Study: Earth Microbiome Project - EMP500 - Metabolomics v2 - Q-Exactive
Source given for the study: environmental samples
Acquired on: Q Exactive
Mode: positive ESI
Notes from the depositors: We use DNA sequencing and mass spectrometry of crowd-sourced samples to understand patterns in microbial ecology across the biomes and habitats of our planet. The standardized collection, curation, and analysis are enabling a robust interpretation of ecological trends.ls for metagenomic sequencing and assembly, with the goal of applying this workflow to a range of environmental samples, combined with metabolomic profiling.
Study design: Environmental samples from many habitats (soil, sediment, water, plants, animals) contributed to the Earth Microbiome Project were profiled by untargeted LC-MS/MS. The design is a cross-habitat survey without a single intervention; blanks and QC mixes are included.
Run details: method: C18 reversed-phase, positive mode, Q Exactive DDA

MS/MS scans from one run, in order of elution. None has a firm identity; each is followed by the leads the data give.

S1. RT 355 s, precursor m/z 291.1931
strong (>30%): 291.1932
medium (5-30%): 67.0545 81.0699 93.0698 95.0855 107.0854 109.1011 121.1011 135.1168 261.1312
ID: Small ions: 135.1168 C10H15+, 109.1011 C8H13+, 107.0854 C8H11+, 95.0855 C7H11+, 93.0698 C7H9+, 81.0699 C6H9+, 67.0545 C5H7+. No confident formula. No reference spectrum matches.

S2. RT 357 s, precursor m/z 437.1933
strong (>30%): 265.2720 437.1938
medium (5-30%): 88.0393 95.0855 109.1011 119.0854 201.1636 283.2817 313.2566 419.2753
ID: Small ions: 119.0854 C9H11+, 109.1011 C8H13+, 95.0855 C7H11+, 88.0393 C3H6NO2+. No confident formula. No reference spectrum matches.

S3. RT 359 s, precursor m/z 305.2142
strong (>30%): 259.1725 [C14H27O2S+]
medium (5-30%): 55.0547 [C4H7+] 61.0110 [C2H5S+] 69.0702 [C5H9+] 81.0700 [C6H9+] 83.0856 [C6H11+] 95.0855 [C7H11+] 97.1012 [C7H13+] 109.1011 [C8H13+] 111.1168 [C8H15+]
ID: C16H33O3S+; most likely C16H32O3S as [M+H]+. No structure assigned. Estimated probability 0.78.

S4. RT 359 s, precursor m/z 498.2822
strong (>30%): 313.2735 [C19H37O3+]
medium (5-30%): 57.0703 [C4H9+] 71.0858 [C5H11+] 81.0700 [C6H9+] 83.0855 [C6H11+] 85.1012 [C6H13+] 88.0393 [C3H6NO2+] 95.0855 [C7H11+] 106.0498 [C3H8NO3+] 109.1011 [C8H13+]
ID: Likely the lipid LPS 16:0 (C22H44NO9P, [M+H]+). Estimated probability 0.74.

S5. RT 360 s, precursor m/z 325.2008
strong (>30%): 79.0544 [C6H7+] 87.0441 [C4H7O2+] 93.0699 [C7H9+] 121.0647 [C8H9O+] 143.0702 [C7H11O3+] 149.0597 [C9H9O2+] 187.1117 215.1067 233.1171 307.2267
ID: C18H29O5+; most likely C18H28O5 as [M+H]+. No structure assigned. Estimated probability 0.76.

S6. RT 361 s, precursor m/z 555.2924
strong (>30%): 155.0103 [C3H8O5P+] 313.2733 [C19H37O3+]
medium (5-30%): 57.0704 [C4H9+] 71.0858 [C5H11+] 81.0699 [C6H9+] 83.0856 [C6H11+] 85.1012 [C6H13+] 95.0854 [C7H11+] 98.9841 [H4O4P+] 109.1011 [C8H13+]
ID: Likely the lipid LPI 16:0 (C25H49O12P, [M+H-H2O]+). Estimated probability 0.83.

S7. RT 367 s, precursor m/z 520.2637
strong (>30%): 207.9980 [C3H8NNaO6P+] 313.2735 [C19H37O3+] 415.2219 [C19H37NaO6P+] 433.2322 [C19H39NaO7P+]
medium (5-30%): 57.0704 [C4H9+] 104.1069 [C5H14NO+] 120.9660 184.0733 195.0028 [C3H9NaO6P+] 520.2646 [C22H44NNaO9P+ precursor]
ID: Tentatively the lipid LPS 16:0 (C22H44NO9P, [M+Na]+). Estimated probability 0.53.

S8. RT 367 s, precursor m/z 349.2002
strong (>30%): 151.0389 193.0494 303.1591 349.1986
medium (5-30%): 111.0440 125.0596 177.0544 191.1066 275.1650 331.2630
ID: Precursor loses C2H6O to 303.1591. Tentative formulas, best first: C20H29O5+ (score 0.71, explains 90%). If C20H29O5+: peaks explained: 303.1591 C18H23O4+, 193.0494 C10H9O4+, 191.1066 C12H15O2+, 177.0544 C10H9O3+, 151.0389 C8H7O3+, 125.0596 C7H9O2+, 111.0440 C6H7O2+. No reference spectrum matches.
